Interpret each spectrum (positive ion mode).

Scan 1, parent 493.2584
91.054: 26
107.049: 258 C7H7O+
108.051: 24
115.055: 23
117.068: 23
133.064: 20
135.080: 999 C9H11O+
136.083: 177
145.065: 30
145.100: 32
147.080: 28
161.096: 43 C11H13O+
173.096: 99 C12H13O+
174.098: 30
183.118: 25
191.104: 46
207.101: 45 C12H15O3+
209.116: 264 C12H17O3+
210.120: 34
211.119: 25
325.176: 224
326.182: 53
327.197: 31
491.222: 28
493.259: 834 C30H37O6+ (precursor)
Result: Likely formula C30H36O6 ([M+H]+, ion C30H37O6+). Class: Benzene and substituted derivatives. Retention 4.6 min.
Possible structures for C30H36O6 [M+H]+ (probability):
  C=C(C)c1ccc(OCC(O)COc2ccc(C(C)(C)c3ccc(OCC(O)CO)cc3)cc2)cc1 (in silico) (18%)
  other (82%)

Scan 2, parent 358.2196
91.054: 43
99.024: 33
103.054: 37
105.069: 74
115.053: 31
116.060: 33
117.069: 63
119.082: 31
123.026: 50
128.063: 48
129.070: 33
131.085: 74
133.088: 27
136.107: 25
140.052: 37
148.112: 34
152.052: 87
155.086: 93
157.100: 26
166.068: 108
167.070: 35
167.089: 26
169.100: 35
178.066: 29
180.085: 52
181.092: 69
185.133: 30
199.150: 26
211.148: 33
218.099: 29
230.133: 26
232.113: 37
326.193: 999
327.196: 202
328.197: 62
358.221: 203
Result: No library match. Tentative formulas, best first: C22H32NOS+ (score 0.25, explains 78%). Losses from the precursor: CH4O to 326.193. Low-mass fragments fit 155.086 C12H11+, 131.085 C10H11+, 117.069 C9H9+, 105.069 C8H9+. Retention 4.4 min.

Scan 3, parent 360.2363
91.054: 52 C7H7+
97.012: 42 C5H5S+
105.071: 29 C8H9+
109.103: 42
115.055: 28
133.102: 42 C10H13+
145.100: 57 C11H13+
148.109: 45
166.066: 61 C12H8N+
173.134: 26
326.191: 45 C21H28NS+ (CH6O lost)
328.209: 94 C21H30NS+ (CH4O lost)
329.219: 36
358.206: 49
360.234: 999 C22H34NOS+ (precursor)
Result: Likely formula C22H33NOS ([M+H]+, ion C22H34NOS+). Retention 4.3 min.
Possible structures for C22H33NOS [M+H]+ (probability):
  Curacin D, C=CCC(CCC=CC=CCCC=CC1CSC(C2CC2C)=N1)OC (43%)
  C=CCC(CCC(C)=CC=CCCC=CC1CSC(C2CC2)=N1)OC (19%)
  other (38%)

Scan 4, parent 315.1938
95.086: 19 C7H11+
106.068: 17
107.083: 33
108.081: 17
119.084: 17 C9H11+
121.101: 18 C9H13+
131.086: 26 C10H11+
133.099: 65
134.097: 84
135.105: 26
145.100: 36 C11H13+
146.099: 24
147.116: 41 C11H15+
148.120: 17
149.060: 16 C9H9O2+
157.099: 21
159.115: 32
160.113: 17
161.133: 47 C12H17+
162.127: 26
169.100: 17 C13H13+
172.114: 17
173.129: 35
175.111: 21 C12H15O+
193.122: 24 C12H17O2+
201.128: 22 C14H17O+
205.125: 17
229.157: 27
239.178: 30
257.186: 26 C16H26NaO+ (C2H2O2 lost)
275.200: 245 C18H27O2+ (HNaO lost)
276.203: 56
297.181: 227 C18H26NaO2+ (H2O lost)
298.186: 22
298.217: 18
315.194: 999 C18H28NaO3+ (precursor)
Result: Likely formula C18H28O3 ([M+Na]+, ion C18H28NaO3+). Retention 4.3 min.

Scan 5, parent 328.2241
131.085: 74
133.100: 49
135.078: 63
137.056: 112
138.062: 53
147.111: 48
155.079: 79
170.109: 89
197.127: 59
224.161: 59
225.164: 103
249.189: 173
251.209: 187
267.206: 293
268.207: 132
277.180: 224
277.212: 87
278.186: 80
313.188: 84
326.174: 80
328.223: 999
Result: Ion formula probably C16H30N3O4+. The call may need more than this one scan. Retention 4.3 min.

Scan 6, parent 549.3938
105.069: 97 C8H9+
107.085: 108 C8H11+
119.085: 62 C9H11+
129.069: 61 C10H9+
130.077: 52 C10H10+•
131.086: 84 C10H11+
133.101: 107 C10H13+
135.119: 73
143.084: 89
144.088: 61
147.115: 145
155.084: 58
157.100: 60 C12H13+
159.116: 67 C12H15+
161.131: 89
167.106: 55 C10H15O2+
169.101: 82 C13H13+
171.116: 69 C13H15+
173.131: 132
183.117: 71 C14H15+
185.133: 93 C14H17+
193.118: 68
197.130: 68
211.147: 56 C16H19+
235.167: 54
239.179: 70 C18H23+
257.193: 56
265.197: 60 C20H25+
271.171: 58 C18H23O2+
273.184: 55 C18H25O2+
275.200: 427 C18H27O2+
276.201: 72
401.264: 54
513.373: 106 C36H49O2+ (2 H2O lost)
531.385: 61 C36H51O3+ (H2O lost)
549.394: 999 C36H53O4+ (precursor)
Result: Ion formula probably C36H53O4+. Retention 4.3 min.

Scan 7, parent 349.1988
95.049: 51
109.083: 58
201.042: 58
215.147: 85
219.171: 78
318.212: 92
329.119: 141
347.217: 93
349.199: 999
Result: Composition C18H30NaO5+; not identified further. Another ion of the same compound would help confirm this. Retention 4.3 min.

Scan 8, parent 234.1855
104.050: 20 C7H6N+
105.034: 329 C7H5O+
106.037: 22
122.059: 33 C7H8NO+
178.122: 68 C11H16NO+ (C4H8 lost)
234.186: 999 C15H24NO+ (precursor)
Result: Tentatively N,N-dibutylbenzamide, CCCCN(CCCC)C(=O)c1ccccc1 (C15H23NO, [M+H]+). Class: Benzene and substituted derivatives. Retention 4.5 min.
Possible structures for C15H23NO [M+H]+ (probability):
  N,N-dibutylbenzamide, CCCCN(CCCC)C(=O)c1ccccc1 (51%)
  other (49%)

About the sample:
Species: Cyanobacteria
Instrument: maXis
Dataset: Cyanobacteria Plate 32 33 34
